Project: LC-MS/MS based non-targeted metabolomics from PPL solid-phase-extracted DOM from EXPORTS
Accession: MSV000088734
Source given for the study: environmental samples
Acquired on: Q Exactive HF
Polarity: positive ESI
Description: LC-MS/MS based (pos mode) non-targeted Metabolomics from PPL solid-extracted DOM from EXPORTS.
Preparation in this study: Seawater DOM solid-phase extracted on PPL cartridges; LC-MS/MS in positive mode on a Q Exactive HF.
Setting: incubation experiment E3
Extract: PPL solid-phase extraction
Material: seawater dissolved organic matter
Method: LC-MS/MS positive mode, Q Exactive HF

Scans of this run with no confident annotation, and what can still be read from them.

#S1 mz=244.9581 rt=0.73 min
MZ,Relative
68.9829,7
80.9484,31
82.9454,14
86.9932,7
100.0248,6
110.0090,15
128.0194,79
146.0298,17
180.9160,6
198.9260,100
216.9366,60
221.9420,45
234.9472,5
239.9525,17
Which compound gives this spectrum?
Reads as inorganic or metal-containing ion.

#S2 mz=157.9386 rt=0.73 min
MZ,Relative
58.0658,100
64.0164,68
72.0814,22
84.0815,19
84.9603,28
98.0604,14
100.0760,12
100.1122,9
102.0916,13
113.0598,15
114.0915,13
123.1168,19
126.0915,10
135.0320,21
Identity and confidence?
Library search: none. Formula: undetermined.

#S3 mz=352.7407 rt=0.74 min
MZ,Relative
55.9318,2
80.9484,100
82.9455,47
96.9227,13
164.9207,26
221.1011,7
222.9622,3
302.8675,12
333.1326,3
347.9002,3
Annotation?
Reads as inorganic or metal-containing ion.

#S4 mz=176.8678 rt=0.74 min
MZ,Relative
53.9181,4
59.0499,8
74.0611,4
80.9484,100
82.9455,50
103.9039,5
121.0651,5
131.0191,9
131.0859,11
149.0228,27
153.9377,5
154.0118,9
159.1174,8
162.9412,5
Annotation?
Reads as inorganic or metal-containing ion.

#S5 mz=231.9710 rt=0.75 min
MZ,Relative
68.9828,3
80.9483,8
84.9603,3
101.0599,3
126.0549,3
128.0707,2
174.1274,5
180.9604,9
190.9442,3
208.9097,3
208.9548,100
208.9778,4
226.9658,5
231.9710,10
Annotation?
Reads as inorganic or metal-containing ion.

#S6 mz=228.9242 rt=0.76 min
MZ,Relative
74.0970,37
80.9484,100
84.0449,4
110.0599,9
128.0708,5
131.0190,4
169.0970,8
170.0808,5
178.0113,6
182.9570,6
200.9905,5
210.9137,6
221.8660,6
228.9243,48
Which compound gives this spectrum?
Reads as inorganic or metal-containing ion. A better scan would help confirm this.

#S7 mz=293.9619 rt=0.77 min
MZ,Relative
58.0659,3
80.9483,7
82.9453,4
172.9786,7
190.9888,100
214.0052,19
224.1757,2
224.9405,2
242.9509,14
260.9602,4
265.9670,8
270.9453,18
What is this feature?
Reads as inorganic or metal-containing ion.

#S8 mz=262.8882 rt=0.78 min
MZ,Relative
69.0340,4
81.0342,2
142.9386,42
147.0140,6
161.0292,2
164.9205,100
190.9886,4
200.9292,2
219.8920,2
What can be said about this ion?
Reads as inorganic or metal-containing ion.

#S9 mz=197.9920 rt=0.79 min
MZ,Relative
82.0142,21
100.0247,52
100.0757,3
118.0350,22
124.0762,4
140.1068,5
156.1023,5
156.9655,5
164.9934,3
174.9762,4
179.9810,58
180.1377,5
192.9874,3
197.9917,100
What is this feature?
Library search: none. Formula: undetermined. Neutral losses: H2O to 179.9810, SO3 to 118.0350.

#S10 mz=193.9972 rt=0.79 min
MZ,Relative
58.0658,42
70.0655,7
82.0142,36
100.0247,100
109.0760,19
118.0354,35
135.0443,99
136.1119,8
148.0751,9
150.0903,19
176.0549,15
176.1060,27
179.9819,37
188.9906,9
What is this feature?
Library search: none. Formula: undetermined.

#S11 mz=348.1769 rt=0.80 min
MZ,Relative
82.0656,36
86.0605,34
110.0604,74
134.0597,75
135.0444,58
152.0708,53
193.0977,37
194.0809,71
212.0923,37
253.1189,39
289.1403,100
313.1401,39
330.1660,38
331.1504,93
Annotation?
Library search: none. Formula: undetermined. Neutral losses: NH3 to 331.1504, H2O + NH3 to 313.1401. Small ions: 152.0708 C8H10NO2+, 110.0604 C6H8NO+, 86.0605 C4H8NO+, 82.0656 C5H8N+.

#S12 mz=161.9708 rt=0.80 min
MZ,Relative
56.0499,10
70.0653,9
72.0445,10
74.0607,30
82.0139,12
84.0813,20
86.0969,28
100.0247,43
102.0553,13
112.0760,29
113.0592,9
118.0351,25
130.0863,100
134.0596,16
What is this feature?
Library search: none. Formula: undetermined. Neutral losses: SO3 to 82.0139.

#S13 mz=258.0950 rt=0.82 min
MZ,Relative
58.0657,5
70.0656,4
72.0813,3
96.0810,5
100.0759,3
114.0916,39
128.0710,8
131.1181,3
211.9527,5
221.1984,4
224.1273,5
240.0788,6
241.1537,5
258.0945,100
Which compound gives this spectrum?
C9H17NNaO6+; most likely C9H17NO6 as [M+Na]+. No structure assigned. Class: Organooxygen compounds. Another ion of the same compound would help confirm this.

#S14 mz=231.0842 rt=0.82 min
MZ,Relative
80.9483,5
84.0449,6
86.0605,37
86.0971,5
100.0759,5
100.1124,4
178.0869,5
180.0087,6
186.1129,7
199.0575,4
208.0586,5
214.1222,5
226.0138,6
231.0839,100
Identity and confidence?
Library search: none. Formula: undetermined. Neutral losses: CH4O to 199.0575. Small ions: 100.0759 C5H10NO+, 86.0605 C4H8NO+, 84.0449 C4H6NO+. Possible markers: 84.0449 (glutamate or glutamine fragment).

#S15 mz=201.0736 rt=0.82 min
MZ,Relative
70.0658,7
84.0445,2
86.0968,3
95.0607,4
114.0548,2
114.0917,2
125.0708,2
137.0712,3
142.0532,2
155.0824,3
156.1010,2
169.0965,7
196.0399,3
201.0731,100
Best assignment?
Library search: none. Formula: undetermined. Small ions: 137.0712 C7H9N2O+, 125.0708 C6H9N2O+, 95.0607 C5H7N2+, 84.0445 C4H6NO+, 70.0658 C4H8N+. Possible markers: 84.0445 (glutamate or glutamine fragment), 70.0658 (proline immonium).
